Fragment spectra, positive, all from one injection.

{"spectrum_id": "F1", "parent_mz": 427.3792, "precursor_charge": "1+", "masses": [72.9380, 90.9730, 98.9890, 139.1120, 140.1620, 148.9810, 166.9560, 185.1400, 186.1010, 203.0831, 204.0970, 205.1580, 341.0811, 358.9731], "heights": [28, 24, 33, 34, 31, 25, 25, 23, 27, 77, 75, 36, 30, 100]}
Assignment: Ion formula probably C26H51O4+. This scan alone may not settle the call. Some main peaks are unassigned, so the spectrum may be mixed. RT 0.0 min.

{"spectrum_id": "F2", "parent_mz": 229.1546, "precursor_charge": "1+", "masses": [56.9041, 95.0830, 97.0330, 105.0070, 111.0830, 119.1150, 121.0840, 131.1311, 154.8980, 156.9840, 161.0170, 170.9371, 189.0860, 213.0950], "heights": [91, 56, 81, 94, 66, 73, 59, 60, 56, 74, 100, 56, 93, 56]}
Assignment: Ion formula probably C11H21N2O3+. This scan alone may not settle the call. Some main peaks are unassigned, so the spectrum may be mixed. RT 0.1 min.

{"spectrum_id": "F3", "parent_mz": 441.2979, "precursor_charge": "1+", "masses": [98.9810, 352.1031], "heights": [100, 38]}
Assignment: Ion formula probably C26H42NaO4+. Another ion of the same compound would help confirm this. Some main peaks are unassigned, so the spectrum may be mixed. RT 0.1 min.

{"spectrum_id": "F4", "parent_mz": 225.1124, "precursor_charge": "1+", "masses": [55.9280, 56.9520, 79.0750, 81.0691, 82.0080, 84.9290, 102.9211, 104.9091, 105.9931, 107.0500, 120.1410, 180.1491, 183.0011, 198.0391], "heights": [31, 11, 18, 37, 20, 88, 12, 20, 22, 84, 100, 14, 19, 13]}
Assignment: Ion formula C12H17O4+; adduct and structure open. This scan alone may not settle the call. Some main peaks are unassigned, so the spectrum may be mixed. RT 0.0 min.

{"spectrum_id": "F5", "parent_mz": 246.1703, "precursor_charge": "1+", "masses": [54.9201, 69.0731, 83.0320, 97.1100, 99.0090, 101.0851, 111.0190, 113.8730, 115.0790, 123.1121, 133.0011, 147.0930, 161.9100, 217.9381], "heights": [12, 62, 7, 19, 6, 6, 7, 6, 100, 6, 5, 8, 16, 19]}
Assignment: Ion formula probably C12H24NO4+. Some main peaks are unassigned, so the spectrum may be mixed. RT 0.0 min.

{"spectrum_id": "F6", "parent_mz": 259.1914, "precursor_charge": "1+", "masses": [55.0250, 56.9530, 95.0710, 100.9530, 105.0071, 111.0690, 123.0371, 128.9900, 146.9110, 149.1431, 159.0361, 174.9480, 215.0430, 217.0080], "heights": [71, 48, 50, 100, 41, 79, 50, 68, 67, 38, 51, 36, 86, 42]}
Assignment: Unknown. RT 0.0 min.

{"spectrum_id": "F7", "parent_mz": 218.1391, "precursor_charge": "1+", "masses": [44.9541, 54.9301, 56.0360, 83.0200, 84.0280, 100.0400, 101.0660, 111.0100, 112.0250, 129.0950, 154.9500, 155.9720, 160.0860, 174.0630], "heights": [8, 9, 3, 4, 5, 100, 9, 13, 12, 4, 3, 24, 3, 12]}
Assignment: Ion formula probably C10H20NO4+. This scan alone may not settle the call. RT 0.0 min.

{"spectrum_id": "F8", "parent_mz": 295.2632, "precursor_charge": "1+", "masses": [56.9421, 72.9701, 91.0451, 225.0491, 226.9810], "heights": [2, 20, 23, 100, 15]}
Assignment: Reads as siloxane background ion. This scan alone may not settle the call. (p = 0.93). RT 0.1 min.

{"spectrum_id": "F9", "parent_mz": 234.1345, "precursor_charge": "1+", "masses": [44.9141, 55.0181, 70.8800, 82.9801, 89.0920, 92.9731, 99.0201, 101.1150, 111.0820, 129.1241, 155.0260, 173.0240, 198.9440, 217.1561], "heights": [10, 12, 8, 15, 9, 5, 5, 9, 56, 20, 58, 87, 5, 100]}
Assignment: Ion formula probably C10H20NO5+. This scan alone may not settle the call. Some main peaks are unassigned, so the spectrum may be mixed. RT 0.0 min.

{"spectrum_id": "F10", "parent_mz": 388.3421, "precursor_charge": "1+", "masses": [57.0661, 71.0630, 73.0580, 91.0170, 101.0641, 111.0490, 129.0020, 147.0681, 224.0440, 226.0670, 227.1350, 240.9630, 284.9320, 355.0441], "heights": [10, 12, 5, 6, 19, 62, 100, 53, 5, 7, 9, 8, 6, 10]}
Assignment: Ion formula probably C22H46NO4+. Some main peaks are unassigned, so the spectrum may be mixed. RT 0.1 min.

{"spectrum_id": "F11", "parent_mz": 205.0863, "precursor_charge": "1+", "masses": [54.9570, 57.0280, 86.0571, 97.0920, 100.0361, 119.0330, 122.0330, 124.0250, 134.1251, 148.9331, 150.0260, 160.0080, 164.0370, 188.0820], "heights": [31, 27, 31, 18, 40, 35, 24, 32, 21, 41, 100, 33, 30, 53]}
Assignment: No annotation. RT 0.0 min.

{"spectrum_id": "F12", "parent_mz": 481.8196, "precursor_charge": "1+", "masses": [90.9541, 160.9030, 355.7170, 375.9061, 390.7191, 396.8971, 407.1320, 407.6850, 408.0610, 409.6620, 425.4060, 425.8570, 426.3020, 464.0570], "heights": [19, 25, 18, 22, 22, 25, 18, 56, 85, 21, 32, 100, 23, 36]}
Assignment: Reads as inorganic or metal-containing ion. (p = 0.65). RT 0.0 min.

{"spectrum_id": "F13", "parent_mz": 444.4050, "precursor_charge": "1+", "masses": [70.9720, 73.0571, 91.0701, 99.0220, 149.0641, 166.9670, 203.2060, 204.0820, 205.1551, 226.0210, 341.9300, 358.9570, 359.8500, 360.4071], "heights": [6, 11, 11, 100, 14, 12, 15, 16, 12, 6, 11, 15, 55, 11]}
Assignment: Ion formula probably C26H54NO4+. Some main peaks are unassigned, so the spectrum may be mixed. RT 0.1 min.

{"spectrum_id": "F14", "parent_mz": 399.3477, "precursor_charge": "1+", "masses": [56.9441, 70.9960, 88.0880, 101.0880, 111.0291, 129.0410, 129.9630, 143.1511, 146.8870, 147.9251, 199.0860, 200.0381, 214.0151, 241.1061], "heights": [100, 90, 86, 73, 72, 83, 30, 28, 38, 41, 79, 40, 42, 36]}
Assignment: Ion formula probably C24H47O4+. This scan alone may not settle the call. Some main peaks are unassigned, so the spectrum may be mixed. RT 0.0 min.

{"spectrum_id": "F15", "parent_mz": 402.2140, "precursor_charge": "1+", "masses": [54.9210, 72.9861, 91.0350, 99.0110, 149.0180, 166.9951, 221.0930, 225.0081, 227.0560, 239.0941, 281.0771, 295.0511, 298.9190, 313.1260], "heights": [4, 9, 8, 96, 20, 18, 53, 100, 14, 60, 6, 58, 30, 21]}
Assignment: Reads as siloxane background ion. This scan alone may not settle the call. (p = 0.91). RT 0.0 min.

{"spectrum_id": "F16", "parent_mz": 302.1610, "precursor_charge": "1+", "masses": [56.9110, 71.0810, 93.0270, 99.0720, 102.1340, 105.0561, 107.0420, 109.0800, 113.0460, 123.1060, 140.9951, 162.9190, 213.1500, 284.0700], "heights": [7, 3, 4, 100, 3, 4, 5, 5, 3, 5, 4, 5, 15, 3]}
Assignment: Ion formula probably C14H24NO6+. This scan alone may not settle the call. Some main peaks are unassigned, so the spectrum may be mixed. RT 0.0 min.

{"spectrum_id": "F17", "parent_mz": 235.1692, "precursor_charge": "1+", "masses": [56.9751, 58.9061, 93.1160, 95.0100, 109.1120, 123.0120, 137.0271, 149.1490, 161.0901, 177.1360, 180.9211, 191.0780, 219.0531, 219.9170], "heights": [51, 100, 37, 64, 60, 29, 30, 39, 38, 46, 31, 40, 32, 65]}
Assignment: Ion formula probably C15H23O2+. Some main peaks are unassigned, so the spectrum may be mixed. RT 0.1 min.

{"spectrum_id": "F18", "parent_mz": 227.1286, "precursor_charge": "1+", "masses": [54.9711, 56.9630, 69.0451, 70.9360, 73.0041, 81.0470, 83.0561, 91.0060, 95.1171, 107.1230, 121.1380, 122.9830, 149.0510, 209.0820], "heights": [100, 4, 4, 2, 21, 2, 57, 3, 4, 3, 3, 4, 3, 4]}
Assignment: Ion formula probably C12H19O4+. This scan alone may not settle the call. Some main peaks are unassigned, so the spectrum may be mixed. RT 0.0 min.

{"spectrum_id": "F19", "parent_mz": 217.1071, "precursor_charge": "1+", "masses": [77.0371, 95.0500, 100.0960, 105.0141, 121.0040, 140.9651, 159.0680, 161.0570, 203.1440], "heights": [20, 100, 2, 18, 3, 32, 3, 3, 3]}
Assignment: Ion formula probably C10H17O5+. Another ion of the same compound would help confirm this. RT 0.1 min.

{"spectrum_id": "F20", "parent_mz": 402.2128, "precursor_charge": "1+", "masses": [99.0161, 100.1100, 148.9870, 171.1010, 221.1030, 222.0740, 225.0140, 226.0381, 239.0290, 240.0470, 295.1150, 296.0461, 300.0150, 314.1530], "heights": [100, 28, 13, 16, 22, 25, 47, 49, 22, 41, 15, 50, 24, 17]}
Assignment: Reads as siloxane background ion. This scan alone may not settle the call. (p = 0.93). RT 0.0 min.

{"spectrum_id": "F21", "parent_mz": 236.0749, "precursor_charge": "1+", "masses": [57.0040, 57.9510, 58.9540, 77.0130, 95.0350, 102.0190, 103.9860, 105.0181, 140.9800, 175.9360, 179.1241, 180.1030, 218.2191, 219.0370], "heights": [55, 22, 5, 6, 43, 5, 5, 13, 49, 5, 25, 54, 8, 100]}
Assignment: No confident match or formula. RT 0.0 min.

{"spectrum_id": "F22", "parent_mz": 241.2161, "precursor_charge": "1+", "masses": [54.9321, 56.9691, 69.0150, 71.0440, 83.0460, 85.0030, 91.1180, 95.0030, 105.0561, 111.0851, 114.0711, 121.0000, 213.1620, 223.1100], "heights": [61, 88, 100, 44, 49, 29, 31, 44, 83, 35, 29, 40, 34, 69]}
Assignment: Ion formula probably C15H29O2+. Some main peaks are unassigned, so the spectrum may be mixed. RT 0.1 min.

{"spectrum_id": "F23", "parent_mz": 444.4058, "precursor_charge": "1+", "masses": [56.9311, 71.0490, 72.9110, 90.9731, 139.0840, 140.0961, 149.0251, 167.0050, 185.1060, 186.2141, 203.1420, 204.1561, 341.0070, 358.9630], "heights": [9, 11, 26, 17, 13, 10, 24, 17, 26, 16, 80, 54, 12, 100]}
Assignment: Ion formula probably C26H54NO4+. This scan alone may not settle the call. Some main peaks are unassigned, so the spectrum may be mixed. RT 0.0 min.

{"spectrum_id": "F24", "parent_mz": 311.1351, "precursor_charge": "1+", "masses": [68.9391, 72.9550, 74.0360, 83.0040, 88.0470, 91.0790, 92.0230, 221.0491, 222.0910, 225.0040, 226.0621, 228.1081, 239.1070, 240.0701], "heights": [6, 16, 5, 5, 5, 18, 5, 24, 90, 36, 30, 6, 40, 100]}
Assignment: Reads as siloxane background ion. This scan alone may not settle the call. (p = 0.93). RT 0.0 min.

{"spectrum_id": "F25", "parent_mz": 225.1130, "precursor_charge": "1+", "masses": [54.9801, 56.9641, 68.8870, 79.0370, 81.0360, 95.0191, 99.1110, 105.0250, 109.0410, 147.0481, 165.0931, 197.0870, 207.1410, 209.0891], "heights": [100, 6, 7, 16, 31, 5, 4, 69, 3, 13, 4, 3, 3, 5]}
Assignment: Ion formula probably C12H17O4+. This scan alone may not settle the call. Some main peaks are unassigned, so the spectrum may be mixed. RT 0.0 min.

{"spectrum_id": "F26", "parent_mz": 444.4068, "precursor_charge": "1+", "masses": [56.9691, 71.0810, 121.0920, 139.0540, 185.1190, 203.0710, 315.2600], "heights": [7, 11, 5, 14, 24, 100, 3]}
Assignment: Ion formula probably C26H54NO4+. This scan alone may not settle the call. RT 0.0 min.

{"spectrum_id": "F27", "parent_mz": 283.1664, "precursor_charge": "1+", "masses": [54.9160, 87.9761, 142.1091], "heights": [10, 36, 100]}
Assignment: Ion formula probably C14H23N2O4+. This scan alone may not settle the call. (p = 0.66). RT 0.0 min.
Ranked candidates for C7H11NO2 [2M+H]+: 1-morpholin-4-ylprop-2-en-1-one, C=CC(=O)N1CCOCC1 (0.24); not listed (0.76)

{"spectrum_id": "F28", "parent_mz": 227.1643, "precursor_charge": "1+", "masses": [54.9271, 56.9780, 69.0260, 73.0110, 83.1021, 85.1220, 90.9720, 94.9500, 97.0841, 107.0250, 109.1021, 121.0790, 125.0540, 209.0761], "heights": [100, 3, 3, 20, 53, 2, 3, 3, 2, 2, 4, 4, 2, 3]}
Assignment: Ion formula C13H23O3+; adduct and structure open. This scan alone may not settle the call. Some main peaks are unassigned, so the spectrum may be mixed. RT 0.1 min.

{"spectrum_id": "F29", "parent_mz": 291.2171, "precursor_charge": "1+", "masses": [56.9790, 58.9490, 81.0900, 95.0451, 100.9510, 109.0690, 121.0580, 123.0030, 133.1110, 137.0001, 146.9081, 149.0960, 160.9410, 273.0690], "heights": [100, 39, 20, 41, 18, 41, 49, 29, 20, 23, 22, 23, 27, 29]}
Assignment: No confident match or formula. RT 0.1 min.

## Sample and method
Sample origin: Homo sapiens
MS platform: Orbitrap Eclipse
This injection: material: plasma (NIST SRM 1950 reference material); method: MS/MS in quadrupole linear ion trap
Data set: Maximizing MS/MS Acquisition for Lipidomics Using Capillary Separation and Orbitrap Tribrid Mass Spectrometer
Tags: lipidomics, nanoLC, tribrid instrument
